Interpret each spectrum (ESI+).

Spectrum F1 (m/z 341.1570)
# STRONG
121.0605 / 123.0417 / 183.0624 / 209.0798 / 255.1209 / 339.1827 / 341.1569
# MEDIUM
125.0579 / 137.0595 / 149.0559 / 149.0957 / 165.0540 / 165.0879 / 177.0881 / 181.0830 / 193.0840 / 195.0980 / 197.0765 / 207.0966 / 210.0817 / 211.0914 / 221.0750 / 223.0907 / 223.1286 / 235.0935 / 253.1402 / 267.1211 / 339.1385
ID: Best ion formula, uncertain: C15H26NaO7+. This spectrum alone may not be enough to confirm it. RT 9.0 min.

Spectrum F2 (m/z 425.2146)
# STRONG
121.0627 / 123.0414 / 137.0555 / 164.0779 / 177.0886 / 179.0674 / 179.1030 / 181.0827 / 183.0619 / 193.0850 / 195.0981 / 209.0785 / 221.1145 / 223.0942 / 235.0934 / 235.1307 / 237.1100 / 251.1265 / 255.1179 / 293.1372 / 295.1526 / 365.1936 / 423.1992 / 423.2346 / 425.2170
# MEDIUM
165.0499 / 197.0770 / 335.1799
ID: Likely formula C20H34O8 ([M+Na]+, ion C20H34NaO8+). Estimated probability 0.89. RT 9.1 min.
Peaks:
- 121.0627 C6H10NaO+
- 177.0886 C9H14NaO2+
- 179.0674 C8H12NaO3+
- 179.1030 C9H16NaO2+
- 181.0827 C8H14NaO3+
- 183.0619 C7H12NaO4+
- 193.0850 C11H13O3+
- 195.0981 C9H16NaO3+
- 197.0770 C8H14NaO4+
- 209.0785 C9H14NaO4+
- 221.1145 C11H18NaO3+
- 223.0942 C10H16NaO4+
- 235.0934 C11H16NaO4+
- 235.1307 C12H20NaO3+
- 251.1265 C14H19O4+
- 295.1526 C16H23O5+
- 425.2170 C20H34NaO8+ precursor

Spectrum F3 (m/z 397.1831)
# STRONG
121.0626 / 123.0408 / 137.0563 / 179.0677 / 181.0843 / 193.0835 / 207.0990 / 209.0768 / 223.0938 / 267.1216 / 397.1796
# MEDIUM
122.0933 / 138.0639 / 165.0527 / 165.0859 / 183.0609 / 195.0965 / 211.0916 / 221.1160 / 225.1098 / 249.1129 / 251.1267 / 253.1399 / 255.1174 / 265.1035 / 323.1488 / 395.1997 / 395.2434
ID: Likely formula C18H30O8 ([M+Na]+, ion C18H30NaO8+). This scan alone may not settle the call. Estimated probability 0.83. RT 9.0 min.
Peaks:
- 121.0626 C6H10NaO+
- 179.0677 C8H12NaO3+
- 193.0835 C9H14NaO3+
- 207.0990 C10H16NaO3+
- 221.1160 C13H17O3+
- 223.0938 C10H16NaO4+
- 225.1098 C10H18NaO4+
- 251.1267 C14H19O4+
- 253.1399 C12H22NaO4+
- 265.1035 C12H18NaO5+
- 267.1216 C14H19O5+
- 323.1488 C17H23O6+ (CH7NaO2 lost)
- 397.1796 C18H30NaO8+ precursor

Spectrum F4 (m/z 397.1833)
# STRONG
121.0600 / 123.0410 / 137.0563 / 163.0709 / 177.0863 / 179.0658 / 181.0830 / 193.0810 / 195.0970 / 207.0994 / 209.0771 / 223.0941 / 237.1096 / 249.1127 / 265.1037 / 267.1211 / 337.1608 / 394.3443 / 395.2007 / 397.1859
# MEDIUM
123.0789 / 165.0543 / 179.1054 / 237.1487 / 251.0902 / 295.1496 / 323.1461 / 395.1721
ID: Likely formula C18H30O8 ([M+Na]+, ion C18H30NaO8+). This scan alone may not settle the call. Estimated probability 0.84. RT 9.0 min.
Peaks:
- 165.0543 C9H9O3+
- 179.1054 C11H15O2+
- 181.0830 C8H14NaO3+
- 207.0994 C10H16NaO3+
- 209.0771 C9H14NaO4+
- 223.0941 C10H16NaO4+
- 237.1096 C11H18NaO4+
- 237.1487 C14H21O3+
- 265.1037 C12H18NaO5+
- 267.1211 C14H19O5+
- 295.1496 C14H24NaO5+
- 323.1461 C15H24NaO6+ (C3H6O2 lost)
- 337.1608 C16H26NaO6+ (C2H4O2 lost)
- 397.1859 C18H30NaO8+ precursor

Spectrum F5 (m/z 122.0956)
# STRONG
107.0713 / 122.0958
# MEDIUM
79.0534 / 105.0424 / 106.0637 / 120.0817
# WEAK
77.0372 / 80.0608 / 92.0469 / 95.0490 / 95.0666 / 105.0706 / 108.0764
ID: Neutral losses: C2H7N to 77.0372. Fragments with one fitting formula: 79.0534 C6H7+. RT 8.9 min.

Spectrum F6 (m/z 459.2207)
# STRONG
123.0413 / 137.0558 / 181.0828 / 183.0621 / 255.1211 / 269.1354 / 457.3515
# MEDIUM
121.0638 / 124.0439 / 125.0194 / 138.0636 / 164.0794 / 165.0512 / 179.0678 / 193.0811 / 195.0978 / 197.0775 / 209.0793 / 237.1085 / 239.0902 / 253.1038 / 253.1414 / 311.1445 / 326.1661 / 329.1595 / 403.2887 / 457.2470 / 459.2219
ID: Reads as magnesium adduct ion (MgC16H38N3O8Cl+). Estimated probability 0.85. RT 9.0 min.

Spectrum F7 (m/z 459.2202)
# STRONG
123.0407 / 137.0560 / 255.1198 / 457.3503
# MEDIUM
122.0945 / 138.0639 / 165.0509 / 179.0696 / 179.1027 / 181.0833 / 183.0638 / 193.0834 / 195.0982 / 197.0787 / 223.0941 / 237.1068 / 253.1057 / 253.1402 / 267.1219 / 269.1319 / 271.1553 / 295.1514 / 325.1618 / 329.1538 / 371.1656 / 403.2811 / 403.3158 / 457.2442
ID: Reads as magnesium adduct ion (MgC16H38N3O8Cl+). Estimated probability 0.85. RT 8.9 min.

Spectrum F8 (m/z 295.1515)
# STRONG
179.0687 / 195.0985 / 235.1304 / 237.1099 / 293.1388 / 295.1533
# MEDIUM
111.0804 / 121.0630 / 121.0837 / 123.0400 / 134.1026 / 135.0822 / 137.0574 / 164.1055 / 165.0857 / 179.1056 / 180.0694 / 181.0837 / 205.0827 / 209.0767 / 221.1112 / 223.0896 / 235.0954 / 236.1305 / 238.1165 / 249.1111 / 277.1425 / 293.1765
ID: Best ion formula, uncertain: C14H24NaO5+. This scan alone may not settle the call. RT 9.0 min.

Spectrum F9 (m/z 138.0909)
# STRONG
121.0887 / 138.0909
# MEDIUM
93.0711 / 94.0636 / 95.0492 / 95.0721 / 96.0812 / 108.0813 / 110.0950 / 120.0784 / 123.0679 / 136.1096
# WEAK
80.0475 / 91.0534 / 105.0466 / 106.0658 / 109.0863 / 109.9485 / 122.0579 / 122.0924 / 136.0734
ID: Likely formula C8H11NO ([M+H]+, ion C8H12NO+). This scan alone may not settle the call. Estimated probability 0.88. RT 9.1 min.
Peaks:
- 91.0534 C7H7+ (CH5NO lost)
- 95.0492 C6H7O+ (C2H5N lost)
- 96.0812 C6H10N+ (C2H2O lost)
- 108.0813 C7H10N+ (CH2O lost)
- 121.0887 C8H11N+•
- 138.0909 C8H12NO+ precursor

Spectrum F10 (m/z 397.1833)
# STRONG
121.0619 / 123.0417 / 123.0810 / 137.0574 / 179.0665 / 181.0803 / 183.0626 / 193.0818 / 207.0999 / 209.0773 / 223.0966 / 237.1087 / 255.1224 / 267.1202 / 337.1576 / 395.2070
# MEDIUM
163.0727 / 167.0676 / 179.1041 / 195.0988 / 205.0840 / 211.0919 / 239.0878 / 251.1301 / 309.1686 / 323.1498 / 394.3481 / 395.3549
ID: Likely formula C18H30O8 ([M+Na]+, ion C18H30NaO8+). This scan alone may not settle the call. Estimated probability 0.84. RT 8.9 min.
Peaks:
- 121.0619 C6H10NaO+
- 163.0727 C8H12NaO2+
- 167.0676 C7H12NaO3+
- 179.0665 C8H12NaO3+
- 179.1041 C9H16NaO2+
- 183.0626 C7H12NaO4+
- 195.0988 C9H16NaO3+
- 209.0773 C9H14NaO4+
- 223.0966 C12H15O4+
- 237.1087 C11H18NaO4+
- 239.0878 C10H16NaO5+
- 255.1224 C13H19O5+
- 267.1202 C12H20NaO5+
- 309.1686 C17H25O5+ (CH5NaO3 lost)

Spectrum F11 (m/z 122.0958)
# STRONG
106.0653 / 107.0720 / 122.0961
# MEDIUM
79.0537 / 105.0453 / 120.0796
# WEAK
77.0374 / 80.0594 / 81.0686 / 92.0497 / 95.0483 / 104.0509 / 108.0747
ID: Fragments with one fitting formula: 106.0653 C7H8N+, 92.0497 C6H6N+, 79.0537 C6H7+. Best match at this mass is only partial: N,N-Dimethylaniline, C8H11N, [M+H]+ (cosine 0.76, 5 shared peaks). RT 9.0 min.

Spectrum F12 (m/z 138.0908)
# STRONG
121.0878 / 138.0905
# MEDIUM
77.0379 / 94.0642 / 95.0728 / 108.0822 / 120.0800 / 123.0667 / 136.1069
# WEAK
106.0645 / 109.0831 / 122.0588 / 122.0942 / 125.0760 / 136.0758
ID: Likely formula C8H11NO ([M+H]+, ion C8H12NO+). Estimated probability 0.90. RT 9.0 min.
Peaks:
- 77.0379 C6H5+ (C2H7NO lost)
- 94.0642 C6H8N+ (C2H4O lost)
- 106.0645 C7H8N+ (CH4O lost)
- 120.0800 C8H10N+ (H2O lost)
- 121.0878 C8H11N+•
- 122.0588 C7H8NO+ (CH4 lost)
- 138.0905 C8H12NO+ precursor

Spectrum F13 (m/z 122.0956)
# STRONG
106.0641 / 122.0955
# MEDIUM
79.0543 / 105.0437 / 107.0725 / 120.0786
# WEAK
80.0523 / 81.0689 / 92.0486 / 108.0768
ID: Likely formula C8H11N ([M+H]+, ion C8H12N+). Estimated probability 0.89. RT 9.0 min.
Peaks:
- 79.0543 C6H7+ (C2H5N lost)
- 81.0689 C6H9+ (C2H3N lost)
- 92.0486 C6H6N+ (C2H6 lost)
- 106.0641 C7H8N+ (CH4 lost)
- 107.0725 C7H9N+•
- 122.0955 C8H12N+ precursor
Chance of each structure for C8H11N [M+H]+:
- 2,4,6-Trimethylpyridine, Cc1cc(C)nc(C)c1 (0.21)
- 3,5-Xylidine, Cc1cc(C)cc(N)c1 (0.04)
- 2,3-Xylidine, Cc1cccc(N)c1C (0.03)
- 2,4-Dimethylaniline, Cc1ccc(N)c(C)c1 (0.03)
- other (0.69)

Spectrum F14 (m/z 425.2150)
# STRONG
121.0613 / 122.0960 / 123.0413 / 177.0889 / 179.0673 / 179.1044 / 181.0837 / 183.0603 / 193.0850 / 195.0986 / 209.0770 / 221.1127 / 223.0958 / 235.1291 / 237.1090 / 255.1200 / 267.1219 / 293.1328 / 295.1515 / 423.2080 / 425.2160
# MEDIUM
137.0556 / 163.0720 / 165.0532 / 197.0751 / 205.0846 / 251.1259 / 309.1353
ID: Likely formula C20H34O8 ([M+Na]+, ion C20H34NaO8+). Estimated probability 0.88. RT 9.0 min.
Peaks:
- 121.0613 C6H10NaO+
- 163.0720 C8H12NaO2+
- 165.0532 C9H9O3+
- 177.0889 C9H14NaO2+
- 179.0673 C8H12NaO3+
- 179.1044 C9H16NaO2+
- 181.0837 C8H14NaO3+
- 193.0850 C11H13O3+
- 195.0986 C9H16NaO3+
- 205.0846 C12H13O3+
- 209.0770 C9H14NaO4+
- 223.0958 C12H15O4+
- 235.1291 C12H20NaO3+
- 237.1090 C11H18NaO4+
- 255.1200 C11H20NaO5+
- 267.1219 C14H19O5+
- 295.1515 C14H24NaO5+
- 425.2160 C20H34NaO8+ precursor

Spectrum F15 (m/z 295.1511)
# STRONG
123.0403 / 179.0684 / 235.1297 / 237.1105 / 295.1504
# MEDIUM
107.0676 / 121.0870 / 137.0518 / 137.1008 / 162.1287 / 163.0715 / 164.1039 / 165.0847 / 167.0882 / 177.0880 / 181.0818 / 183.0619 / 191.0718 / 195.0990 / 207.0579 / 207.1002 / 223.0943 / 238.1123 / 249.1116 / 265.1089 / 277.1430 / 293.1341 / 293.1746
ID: Best ion formula, uncertain: C14H24NaO5+. RT 9.0 min.

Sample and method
Source: Trichosporiella cerebriformis
Acquired on: impact HD
Study design: Diverse fungal isolates were grown on a Cheerios-based medium and their extracts profiled by LC-MS/MS for GNPS molecular networking. Runs include fungal samples, medium controls, blanks and pooled QC.
Preparation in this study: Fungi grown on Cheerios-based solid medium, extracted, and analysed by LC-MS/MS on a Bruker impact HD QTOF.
Material: fungal culture extract
Medium: Cheerios-based medium
Study: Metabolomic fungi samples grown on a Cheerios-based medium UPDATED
